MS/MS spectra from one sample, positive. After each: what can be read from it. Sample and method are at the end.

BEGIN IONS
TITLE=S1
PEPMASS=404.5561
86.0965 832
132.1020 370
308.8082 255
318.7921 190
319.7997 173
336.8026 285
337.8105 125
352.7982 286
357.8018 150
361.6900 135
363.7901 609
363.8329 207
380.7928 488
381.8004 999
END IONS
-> Reads as inorganic or metal-containing ion. Confidence 0.65. Collision energy 25.

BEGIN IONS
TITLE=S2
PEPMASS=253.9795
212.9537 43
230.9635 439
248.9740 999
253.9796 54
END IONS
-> Reads as inorganic or metal-containing ion. Confidence 0.80. Collision energy 10.

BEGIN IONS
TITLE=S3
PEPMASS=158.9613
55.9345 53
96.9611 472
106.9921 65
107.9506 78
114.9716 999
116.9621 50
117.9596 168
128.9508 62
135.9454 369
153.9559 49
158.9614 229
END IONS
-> Reads as inorganic or metal-containing ion. Confidence 0.80. Collision energy 10.

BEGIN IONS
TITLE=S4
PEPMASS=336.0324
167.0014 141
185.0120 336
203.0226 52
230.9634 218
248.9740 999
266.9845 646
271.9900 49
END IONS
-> Reads as metal adduct ion. Confidence 0.60. Collision energy 30.

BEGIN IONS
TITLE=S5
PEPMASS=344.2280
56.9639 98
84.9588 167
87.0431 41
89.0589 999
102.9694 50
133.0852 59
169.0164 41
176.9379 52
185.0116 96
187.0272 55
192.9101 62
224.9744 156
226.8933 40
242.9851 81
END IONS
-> Likely heptaethylene glycol, OCCOCCOCCOCCOCCOCCOCCO (C14H30O8, [M+NH4]+). Class: Organooxygen compounds. Confidence 0.87. Collision energy 50.
Peak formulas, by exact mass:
- 133.0852 C6H13O3+ from *CCOCCOCCO
- 89.0589 C4H9O2+ from *CCOCCO
- 87.0431 C4H7O2+
Chance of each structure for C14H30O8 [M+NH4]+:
- heptaethylene glycol, OCCOCCOCCOCCOCCOCCOCCO, p=87%
- something else, p=13%

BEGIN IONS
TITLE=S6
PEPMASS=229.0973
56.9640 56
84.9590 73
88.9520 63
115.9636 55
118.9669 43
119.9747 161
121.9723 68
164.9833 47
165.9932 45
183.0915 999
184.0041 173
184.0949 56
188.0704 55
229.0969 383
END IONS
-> Tentative composition C13H13N2O2+. Confidence 0.54. Collision energy 30.
Peak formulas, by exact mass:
- 229.0969 precursor
- 188.0704 C11H10NO2+
- 183.0915 C12H11N2+

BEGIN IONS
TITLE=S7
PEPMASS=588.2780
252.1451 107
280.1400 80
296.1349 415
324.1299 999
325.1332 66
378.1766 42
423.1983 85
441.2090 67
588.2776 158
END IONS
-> Ion C27H38N7O8+, likely [M+H]+ of C27H37N7O8; structure open. Confidence 0.79. Collision energy 30.
Peak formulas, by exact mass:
- 588.2776 precursor
- 441.2090 C18H29N6O7+
- 423.1983 C18H27N6O6+
- 378.1766 C17H24N5O5+
- 324.1299 C13H18N5O5+

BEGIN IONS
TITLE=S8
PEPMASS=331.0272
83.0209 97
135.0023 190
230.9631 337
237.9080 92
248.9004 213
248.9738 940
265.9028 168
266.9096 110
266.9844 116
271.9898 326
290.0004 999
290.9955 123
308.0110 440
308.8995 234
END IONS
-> Reads as inorganic or metal-containing ion. Confidence 0.80. Collision energy 20.

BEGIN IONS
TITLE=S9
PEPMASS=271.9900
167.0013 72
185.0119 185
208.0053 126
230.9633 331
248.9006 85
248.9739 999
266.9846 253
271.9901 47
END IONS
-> Reads as metal adduct ion. Confidence 0.60. Collision energy 20.

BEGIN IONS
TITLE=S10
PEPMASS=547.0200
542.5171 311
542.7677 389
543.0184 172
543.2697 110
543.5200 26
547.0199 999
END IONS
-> Reads as inorganic or metal-containing ion. Confidence 0.65. Collision energy 10.

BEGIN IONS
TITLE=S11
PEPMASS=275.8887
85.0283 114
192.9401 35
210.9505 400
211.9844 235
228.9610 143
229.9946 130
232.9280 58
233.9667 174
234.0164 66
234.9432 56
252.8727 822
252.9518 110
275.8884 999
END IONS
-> Reads as inorganic or metal-containing ion. Confidence 0.80. Collision energy 10.

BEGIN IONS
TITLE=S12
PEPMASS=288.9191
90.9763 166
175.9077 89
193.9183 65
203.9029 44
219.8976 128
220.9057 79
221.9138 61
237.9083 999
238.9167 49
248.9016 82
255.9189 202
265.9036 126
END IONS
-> Reads as inorganic or metal-containing ion. Confidence 0.80. Collision energy 25.

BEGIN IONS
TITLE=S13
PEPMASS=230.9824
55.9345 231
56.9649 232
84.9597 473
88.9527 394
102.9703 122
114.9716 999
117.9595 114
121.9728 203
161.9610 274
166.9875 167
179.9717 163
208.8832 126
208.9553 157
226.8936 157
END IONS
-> Reads as inorganic or metal-containing ion. Confidence 0.80. Collision energy 30.

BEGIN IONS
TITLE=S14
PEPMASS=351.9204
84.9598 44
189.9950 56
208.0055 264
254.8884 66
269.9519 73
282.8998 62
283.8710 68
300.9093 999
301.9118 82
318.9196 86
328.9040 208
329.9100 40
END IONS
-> Reads as inorganic or metal-containing ion. Confidence 0.65. Collision energy 25.

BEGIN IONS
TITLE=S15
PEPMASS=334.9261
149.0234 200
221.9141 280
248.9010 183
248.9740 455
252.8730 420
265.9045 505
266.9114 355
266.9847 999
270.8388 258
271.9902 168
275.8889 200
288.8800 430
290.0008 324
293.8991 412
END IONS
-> Reads as inorganic or metal-containing ion. Confidence 0.80. Collision energy 25.

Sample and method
Organism listed for the study: Homo sapiens
Dataset: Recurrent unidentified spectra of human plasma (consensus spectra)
